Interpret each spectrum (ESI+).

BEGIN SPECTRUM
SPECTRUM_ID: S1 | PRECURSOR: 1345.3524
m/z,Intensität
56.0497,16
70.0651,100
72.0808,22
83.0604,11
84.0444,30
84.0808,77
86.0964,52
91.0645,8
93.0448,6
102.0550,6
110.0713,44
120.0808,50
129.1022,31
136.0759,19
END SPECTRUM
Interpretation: By mass alone: 129.1022 C6H13N2O+, 110.0713 C5H8N3+, 102.0550 C4H8NO2+, 93.0448 C5H5N2+, 86.0964 C5H12N+, 84.0808 C5H10N+, 84.0444 C4H6NO+, 83.0604 C4H7N2+, 72.0808 C4H10N+, 70.0651 C4H8N+, 56.0497 C3H6N+. Formula: undetermined. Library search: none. RT = 5.1 min

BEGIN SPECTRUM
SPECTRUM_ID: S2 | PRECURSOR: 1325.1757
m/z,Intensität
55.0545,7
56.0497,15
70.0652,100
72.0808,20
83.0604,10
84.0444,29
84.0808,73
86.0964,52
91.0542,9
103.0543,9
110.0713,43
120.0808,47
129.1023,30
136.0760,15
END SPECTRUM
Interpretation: By mass alone: 129.1023 C6H13N2O+, 110.0713 C5H8N3+, 103.0543 C8H7+, 91.0542 C7H7+, 86.0964 C5H12N+, 84.0808 C5H10N+, 84.0444 C4H6NO+, 83.0604 C4H7N2+, 72.0808 C4H10N+, 70.0652 C4H8N+, 56.0497 C3H6N+, 55.0545 C4H7+. Formula: undetermined. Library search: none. RT = 5.1 min

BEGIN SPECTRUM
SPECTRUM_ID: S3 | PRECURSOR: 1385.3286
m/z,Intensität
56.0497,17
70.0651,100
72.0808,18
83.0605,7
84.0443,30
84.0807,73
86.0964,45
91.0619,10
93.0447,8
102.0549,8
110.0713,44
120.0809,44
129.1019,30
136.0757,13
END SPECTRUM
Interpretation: By mass alone: 129.1019 C6H13N2O+, 110.0713 C5H8N3+, 102.0549 C4H8NO2+, 93.0447 C5H5N2+, 86.0964 C5H12N+, 84.0807 C5H10N+, 84.0443 C4H6NO+, 83.0605 C4H7N2+, 72.0808 C4H10N+, 70.0651 C4H8N+, 56.0497 C3H6N+. Formula: undetermined. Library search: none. RT = 5.1 min

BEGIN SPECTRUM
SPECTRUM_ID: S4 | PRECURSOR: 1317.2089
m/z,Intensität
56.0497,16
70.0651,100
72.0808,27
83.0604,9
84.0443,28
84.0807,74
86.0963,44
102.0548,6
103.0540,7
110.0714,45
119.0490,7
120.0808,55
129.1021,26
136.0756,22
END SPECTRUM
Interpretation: By mass alone: 129.1021 C6H13N2O+, 110.0714 C5H8N3+, 103.0540 C8H7+, 102.0548 C4H8NO2+, 86.0963 C5H12N+, 84.0807 C5H10N+, 84.0443 C4H6NO+, 83.0604 C4H7N2+, 72.0808 C4H10N+, 70.0651 C4H8N+, 56.0497 C3H6N+. Formula: undetermined. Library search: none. RT = 5.1 min

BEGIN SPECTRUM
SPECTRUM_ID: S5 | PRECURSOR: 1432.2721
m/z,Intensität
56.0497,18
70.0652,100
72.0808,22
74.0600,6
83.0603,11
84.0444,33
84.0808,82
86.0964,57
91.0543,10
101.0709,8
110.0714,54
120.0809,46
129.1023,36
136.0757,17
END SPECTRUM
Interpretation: By mass alone: 129.1023 C6H13N2O+, 110.0714 C5H8N3+, 101.0709 C4H9N2O+, 91.0543 C7H7+, 86.0964 C5H12N+, 84.0808 C5H10N+, 84.0444 C4H6NO+, 83.0603 C4H7N2+, 74.0600 C3H8NO+, 72.0808 C4H10N+, 70.0652 C4H8N+, 56.0497 C3H6N+. Formula: undetermined. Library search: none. RT = 5.1 min

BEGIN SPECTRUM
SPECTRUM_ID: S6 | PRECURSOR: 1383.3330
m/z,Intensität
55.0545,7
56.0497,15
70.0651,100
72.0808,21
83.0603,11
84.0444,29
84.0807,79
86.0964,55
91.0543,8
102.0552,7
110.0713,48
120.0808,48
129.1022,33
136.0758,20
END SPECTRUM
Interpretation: By mass alone: 129.1022 C6H13N2O+, 110.0713 C5H8N3+, 102.0552 C4H8NO2+, 91.0543 C7H7+, 86.0964 C5H12N+, 84.0807 C5H10N+, 84.0444 C4H6NO+, 83.0603 C4H7N2+, 72.0808 C4H10N+, 70.0651 C4H8N+, 56.0497 C3H6N+, 55.0545 C4H7+. Formula: undetermined. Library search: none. RT = 5.1 min

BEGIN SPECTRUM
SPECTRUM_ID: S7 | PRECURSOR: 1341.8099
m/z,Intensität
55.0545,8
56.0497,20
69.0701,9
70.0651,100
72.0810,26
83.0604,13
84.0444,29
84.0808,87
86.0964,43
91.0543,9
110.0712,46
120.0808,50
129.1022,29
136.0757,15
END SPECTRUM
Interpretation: By mass alone: 129.1022 C6H13N2O+, 110.0712 C5H8N3+, 91.0543 C7H7+, 86.0964 C5H12N+, 84.0808 C5H10N+, 84.0444 C4H6NO+, 83.0604 C4H7N2+, 72.0810 C4H10N+, 70.0651 C4H8N+, 69.0701 C5H9+, 56.0497 C3H6N+, 55.0545 C4H7+. Formula: undetermined. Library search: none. RT = 5.1 min

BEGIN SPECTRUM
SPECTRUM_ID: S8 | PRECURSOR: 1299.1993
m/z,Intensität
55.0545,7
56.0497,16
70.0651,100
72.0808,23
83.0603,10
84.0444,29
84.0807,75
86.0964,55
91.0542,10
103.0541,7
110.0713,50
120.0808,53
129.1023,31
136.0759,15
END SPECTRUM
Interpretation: By mass alone: 129.1023 C6H13N2O+, 110.0713 C5H8N3+, 103.0541 C8H7+, 91.0542 C7H7+, 86.0964 C5H12N+, 84.0807 C5H10N+, 84.0444 C4H6NO+, 83.0603 C4H7N2+, 72.0808 C4H10N+, 70.0651 C4H8N+, 56.0497 C3H6N+, 55.0545 C4H7+. Formula: undetermined. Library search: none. RT = 5.2 min

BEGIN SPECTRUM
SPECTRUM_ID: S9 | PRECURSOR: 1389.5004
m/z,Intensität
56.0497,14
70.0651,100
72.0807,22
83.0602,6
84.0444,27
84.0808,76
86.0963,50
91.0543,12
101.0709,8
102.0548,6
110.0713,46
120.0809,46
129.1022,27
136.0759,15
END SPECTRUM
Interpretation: By mass alone: 129.1022 C6H13N2O+, 110.0713 C5H8N3+, 102.0548 C4H8NO2+, 101.0709 C4H9N2O+, 91.0543 C7H7+, 86.0963 C5H12N+, 84.0808 C5H10N+, 84.0444 C4H6NO+, 83.0602 C4H7N2+, 72.0807 C4H10N+, 70.0651 C4H8N+, 56.0497 C3H6N+. Formula: undetermined. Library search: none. RT = 5.1 min

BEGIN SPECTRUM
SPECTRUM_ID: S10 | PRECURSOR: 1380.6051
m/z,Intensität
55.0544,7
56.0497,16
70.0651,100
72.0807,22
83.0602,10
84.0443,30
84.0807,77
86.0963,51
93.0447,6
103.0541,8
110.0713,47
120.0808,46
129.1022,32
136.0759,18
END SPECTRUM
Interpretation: By mass alone: 129.1022 C6H13N2O+, 110.0713 C5H8N3+, 103.0541 C8H7+, 93.0447 C5H5N2+, 86.0963 C5H12N+, 84.0807 C5H10N+, 84.0443 C4H6NO+, 83.0602 C4H7N2+, 72.0807 C4H10N+, 70.0651 C4H8N+, 56.0497 C3H6N+, 55.0544 C4H7+. Formula: undetermined. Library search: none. RT = 5.2 min

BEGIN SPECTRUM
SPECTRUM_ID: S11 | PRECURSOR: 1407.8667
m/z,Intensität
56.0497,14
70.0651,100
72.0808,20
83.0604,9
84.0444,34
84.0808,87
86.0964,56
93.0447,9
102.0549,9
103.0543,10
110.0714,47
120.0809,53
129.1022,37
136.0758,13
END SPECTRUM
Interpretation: By mass alone: 129.1022 C6H13N2O+, 110.0714 C5H8N3+, 103.0543 C8H7+, 102.0549 C4H8NO2+, 93.0447 C5H5N2+, 86.0964 C5H12N+, 84.0808 C5H10N+, 84.0444 C4H6NO+, 83.0604 C4H7N2+, 72.0808 C4H10N+, 70.0651 C4H8N+, 56.0497 C3H6N+. Formula: undetermined. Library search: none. RT = 5.2 min

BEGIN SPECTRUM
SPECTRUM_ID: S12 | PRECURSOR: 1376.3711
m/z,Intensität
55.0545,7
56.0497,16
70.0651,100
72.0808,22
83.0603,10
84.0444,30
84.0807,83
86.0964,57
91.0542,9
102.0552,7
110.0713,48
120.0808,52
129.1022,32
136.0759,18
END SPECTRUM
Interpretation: By mass alone: 129.1022 C6H13N2O+, 110.0713 C5H8N3+, 102.0552 C4H8NO2+, 91.0542 C7H7+, 86.0964 C5H12N+, 84.0807 C5H10N+, 84.0444 C4H6NO+, 83.0603 C4H7N2+, 72.0808 C4H10N+, 70.0651 C4H8N+, 56.0497 C3H6N+, 55.0545 C4H7+. Formula: undetermined. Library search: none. RT = 5.1 min

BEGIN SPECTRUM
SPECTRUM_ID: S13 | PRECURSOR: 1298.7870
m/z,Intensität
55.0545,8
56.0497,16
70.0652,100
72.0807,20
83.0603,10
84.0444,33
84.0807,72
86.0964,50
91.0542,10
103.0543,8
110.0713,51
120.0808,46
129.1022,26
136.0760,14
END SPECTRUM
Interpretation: By mass alone: 129.1022 C6H13N2O+, 110.0713 C5H8N3+, 103.0543 C8H7+, 91.0542 C7H7+, 86.0964 C5H12N+, 84.0807 C5H10N+, 84.0444 C4H6NO+, 83.0603 C4H7N2+, 72.0807 C4H10N+, 70.0652 C4H8N+, 56.0497 C3H6N+, 55.0545 C4H7+. Formula: undetermined. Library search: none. RT = 5.1 min

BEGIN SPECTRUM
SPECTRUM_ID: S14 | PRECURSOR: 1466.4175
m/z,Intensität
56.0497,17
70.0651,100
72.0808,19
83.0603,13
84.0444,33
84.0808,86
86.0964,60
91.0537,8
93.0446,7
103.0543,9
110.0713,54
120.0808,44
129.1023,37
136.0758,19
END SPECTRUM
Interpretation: By mass alone: 129.1023 C6H13N2O+, 110.0713 C5H8N3+, 103.0543 C8H7+, 93.0446 C5H5N2+, 86.0964 C5H12N+, 84.0808 C5H10N+, 84.0444 C4H6NO+, 83.0603 C4H7N2+, 72.0808 C4H10N+, 70.0651 C4H8N+, 56.0497 C3H6N+. Formula: undetermined. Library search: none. RT = 5.1 min

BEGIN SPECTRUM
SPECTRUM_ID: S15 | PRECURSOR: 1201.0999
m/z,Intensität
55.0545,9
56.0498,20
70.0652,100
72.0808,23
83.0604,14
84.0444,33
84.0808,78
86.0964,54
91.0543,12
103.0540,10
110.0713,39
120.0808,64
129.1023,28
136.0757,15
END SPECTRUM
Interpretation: By mass alone: 129.1023 C6H13N2O+, 110.0713 C5H8N3+, 103.0540 C8H7+, 91.0543 C7H7+, 86.0964 C5H12N+, 84.0808 C5H10N+, 84.0444 C4H6NO+, 83.0604 C4H7N2+, 72.0808 C4H10N+, 70.0652 C4H8N+, 56.0498 C3H6N+, 55.0545 C4H7+. Formula: undetermined. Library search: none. RT = 5.1 min

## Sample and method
Sample origin: Mus musculus
MS platform: Q Exactive
Extract: 70% methanol
Material: blood serum
Project: BAAT knockout mouse metabolome
